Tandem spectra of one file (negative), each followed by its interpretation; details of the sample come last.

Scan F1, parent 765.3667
**big peaks (> 50 %)** 209.118 [C12H17O3-]	517.316	721.380 [C38H57O13- (CO2 lost)]
**mid-size peaks (10–50 %)** 59.014 [C2H3O2-]	61.988	96.960	108.022 [C6H4O2-•]	152.011 [C7H4O4-•]	455.316 [C29H43O4-]	469.296 [C29H41O5-]	559.327 [C32H47O8-]	722.382
**small peaks (≤ 10 %)** 71.014 [C3H3O2-]	227.129 [C12H19O4-]
What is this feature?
Tentative composition C39H57O15-. Confidence 0.51. CE 27.5.

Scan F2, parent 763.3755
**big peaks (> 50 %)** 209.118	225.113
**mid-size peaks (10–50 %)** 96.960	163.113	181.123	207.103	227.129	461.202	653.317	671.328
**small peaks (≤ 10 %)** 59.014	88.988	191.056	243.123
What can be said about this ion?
Small ions: 163.113 C11H15O-, 59.014 C2H3O2-. CE 27.5.

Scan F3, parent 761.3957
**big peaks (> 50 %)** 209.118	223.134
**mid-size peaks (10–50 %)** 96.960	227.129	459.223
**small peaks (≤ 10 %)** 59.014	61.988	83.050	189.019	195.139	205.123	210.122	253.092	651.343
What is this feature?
Small ions: 83.050 C5H7O-, 59.014 C2H3O2-. CE 27.5.

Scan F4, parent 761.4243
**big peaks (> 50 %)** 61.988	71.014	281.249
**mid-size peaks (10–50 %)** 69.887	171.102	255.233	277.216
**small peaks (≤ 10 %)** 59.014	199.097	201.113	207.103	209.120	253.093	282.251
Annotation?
Small ions: 71.014 C3H3O2-, 59.014 C2H3O2-. CE 27.5.

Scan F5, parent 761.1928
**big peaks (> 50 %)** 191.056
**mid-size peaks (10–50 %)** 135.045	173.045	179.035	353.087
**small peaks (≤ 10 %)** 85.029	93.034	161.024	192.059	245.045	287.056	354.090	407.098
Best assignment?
Small ions: 93.034 C6H5O-, 85.029 C4H5O2-. CE 27.5.

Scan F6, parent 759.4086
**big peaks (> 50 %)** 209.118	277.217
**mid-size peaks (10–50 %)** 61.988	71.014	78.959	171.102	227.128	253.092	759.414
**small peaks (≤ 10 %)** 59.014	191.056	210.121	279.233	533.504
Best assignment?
Small ions: 71.014 C3H3O2-, 59.014 C2H3O2-. CE 27.5.

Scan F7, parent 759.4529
**big peaks (> 50 %)** 255.233 [C16H31O2-]
**mid-size peaks (10–50 %)** 207.102 [C12H15O3-]	225.113 [C12H17O4-]	699.431
**small peaks (≤ 10 %)** 59.014 [C2H3O2-]	99.009 [C4H3O3-]	181.124 [C11H17O2-]	209.118	243.124 [C12H19O5-]	256.236	281.248 [C18H33O2-]	443.193 [C21H31O10-]	461.200	700.434
What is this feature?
Ion C39H67O14-, likely [M+CH3COO]- of C37H64O12; structure open. Confidence 0.74. CE 27.5.

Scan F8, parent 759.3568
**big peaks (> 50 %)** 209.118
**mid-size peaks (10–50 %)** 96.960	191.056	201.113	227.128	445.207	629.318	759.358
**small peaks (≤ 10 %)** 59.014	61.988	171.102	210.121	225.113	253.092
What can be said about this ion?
Small ions: 59.014 C2H3O2-. CE 27.5.

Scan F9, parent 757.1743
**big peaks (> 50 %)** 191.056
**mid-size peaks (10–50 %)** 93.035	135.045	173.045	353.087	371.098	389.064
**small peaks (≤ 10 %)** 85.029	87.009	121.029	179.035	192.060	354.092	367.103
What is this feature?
Small ions: 93.035 C6H5O-, 85.029 C4H5O2-. Often a marker: 93.035 (phenolate); isomers are possible. CE 27.5.

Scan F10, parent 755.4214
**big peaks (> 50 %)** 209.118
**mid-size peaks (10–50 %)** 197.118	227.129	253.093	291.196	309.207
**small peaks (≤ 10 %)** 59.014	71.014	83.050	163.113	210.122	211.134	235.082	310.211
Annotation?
Candidate ion formulas, none certain: C39H63O14- (score 0.75, explains 92%). Under C39H63O14-: main product ions: 309.207 C18H29O4-, 291.196 C18H27O3-, 253.093 C9H17O8-, 227.129 C12H19O4-, 209.118 C12H17O3-, 197.118 C11H17O3-, 83.050 C5H7O-, 59.014 C2H3O2-. CE 27.5.

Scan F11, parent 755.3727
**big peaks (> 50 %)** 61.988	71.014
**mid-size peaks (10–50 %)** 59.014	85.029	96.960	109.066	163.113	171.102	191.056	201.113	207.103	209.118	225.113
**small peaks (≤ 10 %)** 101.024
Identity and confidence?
Small ions: 109.066 C7H9O-, 101.024 C4H5O3-, 85.029 C4H5O2-, 71.014 C3H3O2-, 59.014 C2H3O2-. CE 27.5.

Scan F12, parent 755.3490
**big peaks (> 50 %)** 711.358
**mid-size peaks (10–50 %)** 59.014 [C2H3O2-]	71.014 [C3H3O2-]	85.029 [C4H5O2-]	101.024 [C4H5O3-]	101.061 [C5H9O2-]	113.024 [C5H5O3-]	191.056 [C7H11O6-]	712.363
**small peaks (≤ 10 %)** 73.029 [C3H5O2-]	87.009 [C3H3O3-]	89.024 [C3H5O3-]	96.960	545.146
Identity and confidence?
Ion C37H55O16-, likely [M-H]- of C37H56O16; structure open. Confidence 0.98. CE 27.5.

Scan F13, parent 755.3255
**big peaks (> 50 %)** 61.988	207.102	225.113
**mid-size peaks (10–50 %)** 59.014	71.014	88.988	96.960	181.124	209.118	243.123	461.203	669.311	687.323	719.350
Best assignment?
Mass differences fit HCl to 719.350. Small ions: 71.014 C3H3O2-, 59.014 C2H3O2-. CE 27.5.

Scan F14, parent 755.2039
**big peaks (> 50 %)** 401.108 [C17H21O11-]
**mid-size peaks (10–50 %)** 85.029 [C4H5O2-]	113.024 [C5H5O3-]	191.056 [C7H11O6-]	249.061 [C9H13O8-]	267.072 [C9H15O9-]	402.112
**small peaks (≤ 10 %)** 59.014 [C2H3O2-]	71.014 [C3H3O2-]	75.009 [C2H3O3-]	99.009 [C4H3O3-]	107.050 [C7H7O-]	133.029 [C8H5O2-]	151.040 [C8H7O3-]
Annotation?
Ion C33H39O20-, likely [M-H]- of C33H40O20; structure open. Confidence 0.82. CE 27.5.

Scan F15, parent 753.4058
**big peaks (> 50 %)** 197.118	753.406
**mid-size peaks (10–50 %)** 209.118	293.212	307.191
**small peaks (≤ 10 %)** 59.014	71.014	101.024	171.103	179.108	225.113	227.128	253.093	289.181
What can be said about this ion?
Small ions: 171.103 C9H15O3-, 101.024 C4H5O3-, 71.014 C3H3O2-, 59.014 C2H3O2-. CE 27.5.

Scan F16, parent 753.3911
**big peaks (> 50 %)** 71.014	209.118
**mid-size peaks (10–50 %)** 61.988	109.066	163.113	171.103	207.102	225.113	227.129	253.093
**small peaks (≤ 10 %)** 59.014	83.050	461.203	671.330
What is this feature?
Candidate ion formulas, none certain: C35H61O17- (score 0.90, explains 91%). Under C35H61O17-: fragments: 671.330 C33H51O14-, 461.203 C21H33O11-, 253.093 C9H17O8-, 227.129 C12H19O4-, 225.113 C12H17O4-, 209.118 C12H17O3-, 207.102 C12H15O3-, 171.103 C9H15O3-, 163.113 C11H15O-, 109.066 C7H9O-, 83.050 C5H7O-, 71.014 C3H3O2-, 59.014 C2H3O2-. CE 27.5.

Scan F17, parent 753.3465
**big peaks (> 50 %)** 61.988	207.102	209.118	225.113
**mid-size peaks (10–50 %)** 71.014 [C3H3O2-]	96.960 [HO4S-]	109.066 [C7H9O-]	163.113 [C11H15O-]	197.118	223.134	253.093 [C16H15NS-•]	309.207	461.202	685.345
Identity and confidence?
Tentative composition C40H54ClN4O6S-. Confidence 0.58. CE 27.5.

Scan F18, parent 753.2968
**big peaks (> 50 %)** 191.056 [C7H11O6-]
**mid-size peaks (10–50 %)** 93.035 [C6H5O-]	134.037 [C8H6O2-•]	173.045 [C7H9O5-]	367.103 [C17H19O9-]
**small peaks (≤ 10 %)** 67.019 [C4H3O-]	85.029 [C4H5O2-]	87.009 [C3H3O3-]	111.045 [C6H7O2-]	121.030 [C7H5O2-]	192.059	193.050 [C10H9O4-]	368.107	371.098 [C16H19O10-]
What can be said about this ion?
Tentative composition C36H49O17-. Confidence 0.57. CE 27.5.

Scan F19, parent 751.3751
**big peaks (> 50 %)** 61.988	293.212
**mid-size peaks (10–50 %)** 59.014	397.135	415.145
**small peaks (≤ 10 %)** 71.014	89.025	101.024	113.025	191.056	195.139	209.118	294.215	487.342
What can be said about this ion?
Candidate ion formulas, none certain: C40H55N4O8S- (score 0.12, explains 93%). Small ions: 101.024 C4H5O3-, 89.025 C3H5O3-, 71.014 C3H3O2-, 59.014 C2H3O2-. CE 27.5.

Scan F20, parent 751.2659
**big peaks (> 50 %)** 121.029 [C7H5O2-]	371.098
**mid-size peaks (10–50 %)** 85.029 [C4H5O2-]	113.024 [C5H5O3-]	191.056 [C7H11O6-]	249.061 [C9H13O8-]
**small peaks (≤ 10 %)** 59.014 [C2H3O2-]	71.014 [C3H3O2-]	75.009 [C2H3O3-]	87.009	99.009 [C4H3O3-]	229.014	372.102	527.118
What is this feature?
Tentative composition C32H47O20-. Confidence 0.59. CE 27.5.

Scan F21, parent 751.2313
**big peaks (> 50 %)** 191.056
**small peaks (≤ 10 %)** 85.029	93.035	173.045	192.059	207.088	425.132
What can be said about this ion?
Candidate ion formulas, none certain: C31H43O21- (score 0.87, explains 92%). Under C31H43O21-: peaks explained: 191.056 C7H11O6-, 173.045 C7H9O5-, 85.029 C4H5O2-. CE 27.5.

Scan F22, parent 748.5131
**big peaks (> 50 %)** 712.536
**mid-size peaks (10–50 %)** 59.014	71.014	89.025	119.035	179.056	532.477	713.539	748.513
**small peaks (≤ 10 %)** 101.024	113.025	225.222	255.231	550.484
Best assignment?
Composition C40H75ClNO9-; not identified further. CE 27.5.

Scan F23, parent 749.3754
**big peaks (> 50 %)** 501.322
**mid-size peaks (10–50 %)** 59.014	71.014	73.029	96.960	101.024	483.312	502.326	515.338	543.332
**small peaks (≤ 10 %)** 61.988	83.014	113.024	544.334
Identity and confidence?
Small ions: 113.024 C5H5O3-, 101.024 C4H5O3-, 83.014 C4H3O2-, 73.029 C3H5O2-, 71.014 C3H3O2-, 59.014 C2H3O2-. CE 27.5.

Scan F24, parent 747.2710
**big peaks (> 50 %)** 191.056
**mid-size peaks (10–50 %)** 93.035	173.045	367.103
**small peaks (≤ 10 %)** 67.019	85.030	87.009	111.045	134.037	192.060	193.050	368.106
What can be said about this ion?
Small ions: 93.035 C6H5O-, 87.009 C3H3O3-. Often a marker: 93.035 (phenolate); isomers are possible. CE 27.5.

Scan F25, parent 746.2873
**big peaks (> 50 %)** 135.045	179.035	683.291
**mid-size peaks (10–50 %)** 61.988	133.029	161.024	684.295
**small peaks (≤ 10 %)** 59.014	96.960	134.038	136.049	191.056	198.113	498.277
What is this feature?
No confident match or formula. CE 27.5.

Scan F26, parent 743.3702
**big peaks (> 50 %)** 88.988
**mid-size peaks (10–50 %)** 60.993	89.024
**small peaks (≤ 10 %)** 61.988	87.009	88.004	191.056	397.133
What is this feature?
Candidate ion formulas, none certain: C46H51N2O7- (score 0.14, explains 94%). Small ions: 89.024 C3H5O3-. Often a marker: 89.024 (lactate); isomers are possible. CE 27.5.

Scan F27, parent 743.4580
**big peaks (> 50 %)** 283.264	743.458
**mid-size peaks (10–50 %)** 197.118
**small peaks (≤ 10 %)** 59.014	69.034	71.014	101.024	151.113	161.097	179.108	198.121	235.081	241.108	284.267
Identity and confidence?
Small ions: 71.014 C3H3O2-, 69.034 C4H5O-, 59.014 C2H3O2-. CE 27.5.

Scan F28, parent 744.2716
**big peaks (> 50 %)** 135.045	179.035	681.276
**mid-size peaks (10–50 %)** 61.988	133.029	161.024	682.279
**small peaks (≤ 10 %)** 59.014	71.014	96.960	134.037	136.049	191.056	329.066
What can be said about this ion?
Small ions: 59.014 C2H3O2-. CE 27.5.

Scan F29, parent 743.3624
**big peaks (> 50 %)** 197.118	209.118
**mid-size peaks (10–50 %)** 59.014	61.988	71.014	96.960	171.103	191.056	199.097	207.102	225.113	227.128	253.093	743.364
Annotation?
Small ions: 171.103 C9H15O3-, 71.014 C3H3O2-, 59.014 C2H3O2-. CE 27.5.

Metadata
Organism listed for the study: Coffea arabica
Mass spectrometer: Q Exactive
Data set: Reference metabolome of Coffea arabica, several tissues, redundant spectra removed
